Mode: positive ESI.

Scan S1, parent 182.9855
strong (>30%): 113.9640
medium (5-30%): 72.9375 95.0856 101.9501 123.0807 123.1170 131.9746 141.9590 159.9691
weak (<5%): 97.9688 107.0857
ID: Likely iron adduct ion: FeC5H7N2O2+. RT 254 s.

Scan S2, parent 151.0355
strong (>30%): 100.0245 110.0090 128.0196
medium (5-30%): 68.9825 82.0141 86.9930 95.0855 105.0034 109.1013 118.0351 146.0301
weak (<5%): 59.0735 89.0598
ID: Likely magnesium adduct ion: MgC5H7N2O2+. RT 254 s.

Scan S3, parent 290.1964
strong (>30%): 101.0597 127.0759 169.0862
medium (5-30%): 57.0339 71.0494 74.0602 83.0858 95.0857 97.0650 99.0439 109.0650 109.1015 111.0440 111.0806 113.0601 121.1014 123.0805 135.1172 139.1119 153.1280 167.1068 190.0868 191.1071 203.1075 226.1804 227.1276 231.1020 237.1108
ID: C14H28NO5+; most likely C14H24O5 as [M+NH4]+. No structure assigned. RT 255 s.
Annotated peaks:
  57.0339 C3H5O+
  71.0494 C4H7O+
  83.0858 C6H11+
  95.0857 C7H11+
  97.0650 C6H9O+
  99.0439 C5H7O2+
  101.0597 C5H9O2+
  109.0650 C7H9O+
  109.1015 C8H13+
  111.0440 C6H7O2+
  111.0806 C7H11O+
  113.0601 C6H9O2+
  121.1014 C9H13+
  127.0759 C7H11O2+
  135.1172 C10H15+
  139.1119 C9H15O+
  153.1280 C10H17O+
  191.1071 C12H15O2+
  226.1804 C13H24NO2+
  227.1276 C12H19O4+

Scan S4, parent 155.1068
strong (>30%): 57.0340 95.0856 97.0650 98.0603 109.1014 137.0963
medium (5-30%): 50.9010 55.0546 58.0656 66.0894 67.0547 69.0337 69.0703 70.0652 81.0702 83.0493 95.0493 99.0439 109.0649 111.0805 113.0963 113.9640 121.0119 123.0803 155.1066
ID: C9H15O2+; most likely C9H14O2 as [M+H]+. No structure assigned. RT 231 s.
Annotated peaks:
  55.0546 C4H7+
  57.0340 C3H5O+
  67.0547 C5H7+
  69.0337 C4H5O+
  69.0703 C5H9+
  81.0702 C6H9+
  83.0493 C5H7O+
  95.0493 C6H7O+
  95.0856 C7H11+
  97.0650 C6H9O+
  99.0439 C5H7O2+
  109.0649 C7H9O+
  109.1014 C8H13+
  111.0805 C7H11O+
  113.0963 C7H13O+
  137.0963 C9H13O+
  155.1066 C9H15O2+ (precursor)

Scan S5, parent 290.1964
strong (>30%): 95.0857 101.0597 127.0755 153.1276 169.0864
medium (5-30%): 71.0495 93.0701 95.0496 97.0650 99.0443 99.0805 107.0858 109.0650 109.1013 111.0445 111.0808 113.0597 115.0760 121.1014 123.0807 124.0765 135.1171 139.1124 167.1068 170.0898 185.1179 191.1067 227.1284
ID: C14H28NO5+; most likely C14H24O5 as [M+NH4]+. No structure assigned. RT 266 s.
Annotated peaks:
  71.0495 C4H7O+
  93.0701 C7H9+
  95.0496 C6H7O+
  95.0857 C7H11+
  97.0650 C6H9O+
  99.0443 C5H7O2+
  99.0805 C6H11O+
  101.0597 C5H9O2+
  107.0858 C8H11+
  109.0650 C7H9O+
  109.1013 C8H13+
  111.0445 C6H7O2+
  111.0808 C7H11O+
  113.0597 C6H9O2+
  115.0760 C6H11O2+
  121.1014 C9H13+
  127.0755 C7H11O2+
  135.1171 C10H15+
  139.1124 C9H15O+
  153.1276 C10H17O+
  185.1179 C10H17O3+
  191.1067 C12H15O2+
  227.1284 C12H19O4+

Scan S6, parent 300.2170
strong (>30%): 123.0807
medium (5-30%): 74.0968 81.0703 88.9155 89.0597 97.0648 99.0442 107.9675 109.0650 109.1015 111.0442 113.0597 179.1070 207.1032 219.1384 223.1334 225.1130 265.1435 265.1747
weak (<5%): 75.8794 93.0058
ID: Best ion formula, uncertain: C16H30NO4+. RT 264 s.
Annotated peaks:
  81.0703 C6H9+
  97.0648 C6H9O+
  99.0442 C5H7O2+
  109.0650 C7H9O+
  109.1015 C8H13+
  111.0442 C6H7O2+
  113.0597 C6H9O2+
  219.1384 C14H19O2+
  223.1334 C13H19O3+

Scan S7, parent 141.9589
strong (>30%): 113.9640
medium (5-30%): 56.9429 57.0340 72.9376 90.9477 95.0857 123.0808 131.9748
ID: Likely iron adduct ion: FeC3H4NO2+. RT 261 s.

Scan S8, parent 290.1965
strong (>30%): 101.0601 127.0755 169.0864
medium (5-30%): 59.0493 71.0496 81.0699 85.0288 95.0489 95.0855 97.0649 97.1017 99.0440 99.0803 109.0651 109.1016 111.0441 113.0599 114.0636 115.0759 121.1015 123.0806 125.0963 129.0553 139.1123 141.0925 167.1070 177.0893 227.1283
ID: C14H28NO5+; most likely C14H24O5 as [M+NH4]+. No structure assigned. RT 249 s.
Annotated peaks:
  59.0493 C3H7O+
  71.0496 C4H7O+
  81.0699 C6H9+
  85.0288 C4H5O2+
  95.0489 C6H7O+
  95.0855 C7H11+
  97.0649 C6H9O+
  97.1017 C7H13+
  99.0440 C5H7O2+
  99.0803 C6H11O+
  101.0601 C5H9O2+
  109.0651 C7H9O+
  109.1016 C8H13+
  111.0441 C6H7O2+
  113.0599 C6H9O2+
  115.0759 C6H11O2+
  121.1015 C9H13+
  125.0963 C8H13O+
  127.0755 C7H11O2+
  129.0553 C6H9O3+
  139.1123 C9H15O+
  227.1283 C12H19O4+

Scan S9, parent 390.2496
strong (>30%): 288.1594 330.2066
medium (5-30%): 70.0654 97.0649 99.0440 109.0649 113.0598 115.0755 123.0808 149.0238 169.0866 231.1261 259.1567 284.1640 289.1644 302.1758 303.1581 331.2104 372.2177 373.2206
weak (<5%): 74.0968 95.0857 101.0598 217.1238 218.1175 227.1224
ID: Best ion formula, uncertain: C19H36NO7+. This scan alone may not settle the call. RT 233 s.

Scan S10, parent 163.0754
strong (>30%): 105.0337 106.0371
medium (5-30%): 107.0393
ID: Best ion formula, uncertain: C10H11O2+. May be an in-source fragment. Some main peaks are unassigned, so the spectrum may be mixed. RT 242 s.

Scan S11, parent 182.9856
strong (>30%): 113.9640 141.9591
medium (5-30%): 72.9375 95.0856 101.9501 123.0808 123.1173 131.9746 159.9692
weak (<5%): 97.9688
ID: Likely inorganic or metal-containing ion. RT 249 s.

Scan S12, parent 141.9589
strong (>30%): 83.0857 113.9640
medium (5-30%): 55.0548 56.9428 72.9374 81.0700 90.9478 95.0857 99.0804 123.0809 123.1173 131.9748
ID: Likely iron adduct ion: FeC3H4NO2+. RT 255 s.

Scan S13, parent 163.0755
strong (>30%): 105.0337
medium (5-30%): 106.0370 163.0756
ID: C10H11O2+; most likely C10H10O2 as [M+H]+. No structure assigned. RT 247 s.
Possible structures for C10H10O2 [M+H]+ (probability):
  0.13 Allyl benzoate, C=CCOC(=O)c1ccccc1
  0.13 Benzoylacetone, CC(=O)CC(=O)c1ccccc1
  0.09 1-(7-methoxycyclohepta-1,3,4,6-tetraen-1-yl)ethanone, COC1=CC=C=CC=C1C(C)=O
  0.65 not listed
Annotated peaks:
  105.0337 C7H5O+
  163.0756 C10H11O2+ (precursor)

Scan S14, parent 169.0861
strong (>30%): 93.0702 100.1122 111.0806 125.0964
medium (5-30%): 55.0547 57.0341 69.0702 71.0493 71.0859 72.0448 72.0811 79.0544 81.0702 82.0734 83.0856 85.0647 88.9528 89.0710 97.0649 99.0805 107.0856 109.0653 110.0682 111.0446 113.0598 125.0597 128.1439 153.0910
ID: The ion is C9H13O3+. RT 228 s.
Annotated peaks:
  55.0547 C4H7+
  57.0341 C3H5O+
  69.0702 C5H9+
  71.0493 C4H7O+
  71.0859 C5H11+
  79.0544 C6H7+
  81.0702 C6H9+
  83.0856 C6H11+
  85.0647 C5H9O+
  93.0702 C7H9+
  97.0649 C6H9O+
  99.0805 C6H11O+
  107.0856 C8H11+
  109.0653 C7H9O+
  111.0446 C6H7O2+
  111.0806 C7H11O+
  113.0598 C6H9O2+
  125.0597 C7H9O2+
  125.0964 C8H13O+

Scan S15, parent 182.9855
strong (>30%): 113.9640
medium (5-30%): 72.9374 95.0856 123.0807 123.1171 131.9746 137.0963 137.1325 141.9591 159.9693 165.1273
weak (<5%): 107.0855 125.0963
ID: Likely iron adduct ion: FeC5H7N2O2+. RT 260 s.

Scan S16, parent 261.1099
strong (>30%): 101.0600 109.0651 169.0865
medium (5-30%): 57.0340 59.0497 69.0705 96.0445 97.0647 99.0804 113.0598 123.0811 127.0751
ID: C13H18NaO4+; most likely C13H18O4 as [M+Na]+. No structure assigned. This scan alone may not settle the call. RT 238 s.
Annotated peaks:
  57.0340 C3H5O+
  59.0497 C3H7O+
  69.0705 C5H9+
  97.0647 C6H9O+
  99.0804 C6H11O+
  101.0600 C5H9O2+
  109.0651 C7H9O+
  113.0598 C6H9O2+
  127.0751 C7H11O2+
  169.0865 C9H13O3+

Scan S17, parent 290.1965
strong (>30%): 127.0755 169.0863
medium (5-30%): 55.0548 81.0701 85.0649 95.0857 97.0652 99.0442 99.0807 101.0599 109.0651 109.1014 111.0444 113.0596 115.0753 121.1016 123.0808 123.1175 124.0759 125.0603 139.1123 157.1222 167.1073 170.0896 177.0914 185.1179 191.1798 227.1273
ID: C14H28NO5+; most likely C14H24O5 as [M+NH4]+. No structure assigned. RT 260 s.
Annotated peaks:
  55.0548 C4H7+
  81.0701 C6H9+
  85.0649 C5H9O+
  95.0857 C7H11+
  97.0652 C6H9O+
  99.0442 C5H7O2+
  99.0807 C6H11O+
  101.0599 C5H9O2+
  109.0651 C7H9O+
  109.1014 C8H13+
  111.0444 C6H7O2+
  113.0596 C6H9O2+
  115.0753 C6H11O2+
  121.1016 C9H13+
  123.1175 C9H15+
  125.0603 C7H9O2+
  127.0755 C7H11O2+
  139.1123 C9H15O+
  157.1222 C9H17O2+
  177.0914 C11H13O2+
  185.1179 C10H17O3+
  227.1273 C12H19O4+

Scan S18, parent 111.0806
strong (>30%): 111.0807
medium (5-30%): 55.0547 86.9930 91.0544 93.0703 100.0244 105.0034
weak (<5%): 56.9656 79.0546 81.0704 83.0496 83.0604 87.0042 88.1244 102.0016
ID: C7H11O+; most likely C7H10O as [M+H]+. No structure assigned. RT 227 s.
Possible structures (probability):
  0.15 Cyclohexanecarboxylic acid, O=C(O)C1CCCCC1 as [M+H-H2O]+
  0.11 cyclohexylidenemethanone, O=C=C1CCCCC1 as [M+H]+
  0.74 not listed
Annotated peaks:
  55.0547 C4H7+
  79.0546 C6H7+
  81.0704 C6H9+
  83.0496 C5H7O+
  93.0703 C7H9+
  111.0807 C7H11O+ (precursor)

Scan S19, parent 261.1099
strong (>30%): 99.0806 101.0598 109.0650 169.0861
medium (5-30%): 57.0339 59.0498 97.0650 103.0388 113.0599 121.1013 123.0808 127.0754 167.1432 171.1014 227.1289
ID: C13H18NaO4+; most likely C13H18O4 as [M+Na]+. No structure assigned. This scan alone may not settle the call. RT 244 s.
Annotated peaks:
  57.0339 C3H5O+
  59.0498 C3H7O+
  97.0650 C6H9O+
  99.0806 C6H11O+
  101.0598 C5H9O2+
  103.0388 C4H7O3+
  109.0650 C7H9O+
  113.0599 C6H9O2+
  121.1013 C9H13+
  127.0754 C7H11O2+
  169.0861 C9H13O3+
  171.1014 C9H15O3+

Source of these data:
Organism: Homo sapiens
Mass spectrometer: Q Exactive
Preparation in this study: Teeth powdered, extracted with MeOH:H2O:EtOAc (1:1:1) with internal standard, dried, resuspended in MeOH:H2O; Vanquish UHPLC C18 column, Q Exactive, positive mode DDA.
Sample: material: tooth crown (enamel and dentin); treatment: peroxymonosulfate bleaching; method: C18 LC-MS/MS positive mode DDA, Q Exactive
Project: phase 3 300 human teeth samples
Tags: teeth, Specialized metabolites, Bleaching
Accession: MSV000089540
